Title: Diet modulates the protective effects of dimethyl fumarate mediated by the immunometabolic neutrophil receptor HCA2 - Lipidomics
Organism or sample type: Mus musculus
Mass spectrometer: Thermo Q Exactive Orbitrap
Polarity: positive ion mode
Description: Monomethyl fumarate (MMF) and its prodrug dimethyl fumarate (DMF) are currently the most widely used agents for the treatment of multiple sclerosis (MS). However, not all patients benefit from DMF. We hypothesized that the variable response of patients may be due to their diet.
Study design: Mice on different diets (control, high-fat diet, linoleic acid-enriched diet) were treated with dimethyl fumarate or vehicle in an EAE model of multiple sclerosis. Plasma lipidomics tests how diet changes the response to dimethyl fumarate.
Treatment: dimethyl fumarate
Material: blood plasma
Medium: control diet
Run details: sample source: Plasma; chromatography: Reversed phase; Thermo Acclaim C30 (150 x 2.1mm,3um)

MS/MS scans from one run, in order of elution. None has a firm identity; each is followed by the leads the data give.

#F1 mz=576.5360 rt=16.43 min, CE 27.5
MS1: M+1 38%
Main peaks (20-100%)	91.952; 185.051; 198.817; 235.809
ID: Reads as inorganic or metal-containing ion.

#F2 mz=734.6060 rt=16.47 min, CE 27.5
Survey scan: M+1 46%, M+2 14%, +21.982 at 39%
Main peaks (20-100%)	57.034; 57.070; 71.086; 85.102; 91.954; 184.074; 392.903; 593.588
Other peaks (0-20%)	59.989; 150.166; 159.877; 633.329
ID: Tentative composition C41H85NO7P+. Likely class: Glycerophospholipids.
Annotated peaks: m/z 593.588 C39H77O3+ loss of C2H8NO4P; m/z 184.074 C5H15NO4P+; m/z 85.102 C6H13+; m/z 71.086 C5H11+; m/z 57.070 C4H9+; m/z 57.034 C3H5O+

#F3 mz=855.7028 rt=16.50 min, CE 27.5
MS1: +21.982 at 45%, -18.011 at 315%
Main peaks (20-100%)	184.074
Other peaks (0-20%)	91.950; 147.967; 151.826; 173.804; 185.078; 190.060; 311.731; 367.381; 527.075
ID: Likely the lipid PC O-42:3 (C50H96NO7P, [M+H]+). What was isolated is the M+1 isotope of that ion.

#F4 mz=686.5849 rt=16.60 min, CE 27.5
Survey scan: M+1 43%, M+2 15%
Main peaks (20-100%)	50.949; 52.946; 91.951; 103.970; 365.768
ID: The ion is C42H81KNO3+. This ion alone may not settle the call. Some main peaks are unassigned, so the spectrum may be mixed.

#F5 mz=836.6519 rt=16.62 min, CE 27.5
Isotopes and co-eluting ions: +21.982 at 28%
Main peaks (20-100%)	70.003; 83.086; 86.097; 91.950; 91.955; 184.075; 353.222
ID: Tentative composition C49H91NO7P+.

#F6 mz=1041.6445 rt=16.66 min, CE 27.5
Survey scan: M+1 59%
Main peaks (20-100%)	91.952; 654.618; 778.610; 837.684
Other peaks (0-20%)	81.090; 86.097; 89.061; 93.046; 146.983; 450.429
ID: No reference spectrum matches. Formula: undetermined. Low-mass fragments fit 89.061 C4H9O2+, 86.097 C5H12N+. Often a marker: 86.097 (leucine or isoleucine immonium); isomers are possible.

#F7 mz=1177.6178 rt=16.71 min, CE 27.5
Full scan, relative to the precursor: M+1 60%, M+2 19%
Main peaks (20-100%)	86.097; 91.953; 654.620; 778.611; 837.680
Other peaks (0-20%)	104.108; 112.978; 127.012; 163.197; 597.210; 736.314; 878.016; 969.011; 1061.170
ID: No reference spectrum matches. Formula: undetermined. Low-mass fragments fit 104.108 C5H14NO+, 86.097 C5H12N+. Often a marker: 86.097 (leucine or isoleucine immonium); isomers are possible.

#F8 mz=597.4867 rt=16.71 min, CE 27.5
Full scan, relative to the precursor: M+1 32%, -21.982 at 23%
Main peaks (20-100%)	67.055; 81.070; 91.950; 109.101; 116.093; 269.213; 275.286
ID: Tentative composition C39H65O4+.
Annotated peaks: m/z 269.213 C16H29O3+; m/z 109.101 C8H13+; m/z 81.070 C6H9+; m/z 67.055 C5H7+

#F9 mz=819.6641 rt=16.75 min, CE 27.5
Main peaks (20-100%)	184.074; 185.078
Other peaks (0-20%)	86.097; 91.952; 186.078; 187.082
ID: Lipid PC 38:0 (C46H92NO8P, [M+H]+); chains and positions are not fixed. What was isolated is the M+1 isotope of that ion. The spectrum may be mixed.

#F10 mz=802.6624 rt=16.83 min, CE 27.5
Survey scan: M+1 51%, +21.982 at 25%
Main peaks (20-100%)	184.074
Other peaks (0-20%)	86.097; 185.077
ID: Likely the lipid PC O-38:1 (C46H92NO7P, [M+H]+).
Annotated peaks: m/z 184.074 C5H15NO4P+; m/z 86.097 C5H12N+

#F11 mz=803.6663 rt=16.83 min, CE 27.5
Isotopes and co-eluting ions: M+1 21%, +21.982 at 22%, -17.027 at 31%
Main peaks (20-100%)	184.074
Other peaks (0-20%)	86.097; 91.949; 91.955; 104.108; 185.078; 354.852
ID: Likely the lipid PC O-38:1 (C46H92NO7P, [M+H]+). What was isolated is the M+1 isotope of that ion.

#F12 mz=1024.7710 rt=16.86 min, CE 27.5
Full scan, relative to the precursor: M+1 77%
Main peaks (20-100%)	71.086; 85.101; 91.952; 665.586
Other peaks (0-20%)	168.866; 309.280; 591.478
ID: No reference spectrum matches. Formula: undetermined. Low-mass fragments fit 85.101 C6H13+, 71.086 C5H11+.

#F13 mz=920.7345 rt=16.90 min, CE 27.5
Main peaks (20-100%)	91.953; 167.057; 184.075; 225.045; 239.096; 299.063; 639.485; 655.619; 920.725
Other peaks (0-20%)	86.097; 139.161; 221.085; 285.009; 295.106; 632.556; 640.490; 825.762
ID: Reads as siloxane background ion.

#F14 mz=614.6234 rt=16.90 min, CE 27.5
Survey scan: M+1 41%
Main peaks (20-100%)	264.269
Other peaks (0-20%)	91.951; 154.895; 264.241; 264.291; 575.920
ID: Tentatively the lipid Cer 42:1;O2 (C42H83NO3, [M+H-2H2O]+). This ion alone may not settle the call.
Annotated peaks: m/z 264.269 C18H34N+

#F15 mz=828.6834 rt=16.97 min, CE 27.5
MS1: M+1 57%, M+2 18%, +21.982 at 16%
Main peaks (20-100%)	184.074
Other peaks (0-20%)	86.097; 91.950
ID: C48H95NO7P+; most likely C48H94NO7P as [M+H]+. No structure assigned. Likely class: Glycerophospholipids.
Annotated peaks: m/z 184.074 C5H15NO4P+

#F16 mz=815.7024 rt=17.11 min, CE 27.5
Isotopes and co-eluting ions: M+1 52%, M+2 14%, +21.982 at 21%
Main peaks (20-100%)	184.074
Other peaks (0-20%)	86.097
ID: C47H96N2O6P+; most likely C47H95N2O6P as [M+H]+. No structure assigned.
Annotated peaks: m/z 184.074 C5H15NO4P+

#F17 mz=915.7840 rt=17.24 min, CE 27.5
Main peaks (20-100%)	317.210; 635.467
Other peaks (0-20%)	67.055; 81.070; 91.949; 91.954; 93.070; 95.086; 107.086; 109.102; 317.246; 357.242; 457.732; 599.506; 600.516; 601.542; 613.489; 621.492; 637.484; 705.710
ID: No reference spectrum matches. Formula: undetermined. Low-mass fragments fit 95.086 C7H11+, 93.070 C7H9+, 81.070 C6H9+. The spectrum may be mixed.

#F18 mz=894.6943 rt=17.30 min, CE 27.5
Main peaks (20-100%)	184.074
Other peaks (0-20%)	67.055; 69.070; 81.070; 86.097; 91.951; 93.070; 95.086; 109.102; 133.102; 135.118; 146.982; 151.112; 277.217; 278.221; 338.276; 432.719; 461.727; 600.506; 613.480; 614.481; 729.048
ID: C52H97NO8P+; most likely C52H96NO8P as [M+H]+. No structure assigned. Likely class: Glycerophospholipids. The spectrum may be mixed.
Annotated peaks: m/z 613.480 C32H70O8P+; m/z 277.217 C18H29O2+; m/z 184.074 C5H15NO4P+; m/z 151.112 C10H15O+; m/z 95.086 C7H11+; m/z 86.097 C5H12N+; m/z 81.070 C6H9+; m/z 67.055 C5H7+

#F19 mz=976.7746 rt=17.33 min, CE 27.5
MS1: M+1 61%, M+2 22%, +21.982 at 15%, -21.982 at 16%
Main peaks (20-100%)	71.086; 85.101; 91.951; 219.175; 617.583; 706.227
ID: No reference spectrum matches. Formula: undetermined. Low-mass fragments fit 85.101 C6H13+, 71.086 C5H11+.

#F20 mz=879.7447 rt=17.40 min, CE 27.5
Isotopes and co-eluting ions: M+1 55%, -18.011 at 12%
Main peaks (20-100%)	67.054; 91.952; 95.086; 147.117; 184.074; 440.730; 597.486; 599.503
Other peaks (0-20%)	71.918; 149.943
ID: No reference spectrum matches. Formula: undetermined. Low-mass fragments fit 147.117 C11H15+, 95.086 C7H11+, 67.054 C5H7+.

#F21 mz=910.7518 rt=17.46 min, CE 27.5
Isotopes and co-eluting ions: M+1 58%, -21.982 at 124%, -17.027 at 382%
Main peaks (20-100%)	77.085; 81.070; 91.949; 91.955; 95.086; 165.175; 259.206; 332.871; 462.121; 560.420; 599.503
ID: Tentative composition C55H101NNaO7+. This ion alone may not settle the call. Some main peaks are unassigned, so the spectrum may be mixed.

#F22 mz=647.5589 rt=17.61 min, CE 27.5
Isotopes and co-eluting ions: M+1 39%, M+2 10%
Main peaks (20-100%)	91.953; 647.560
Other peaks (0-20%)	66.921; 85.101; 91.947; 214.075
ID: Reads as inorganic or metal-containing ion.
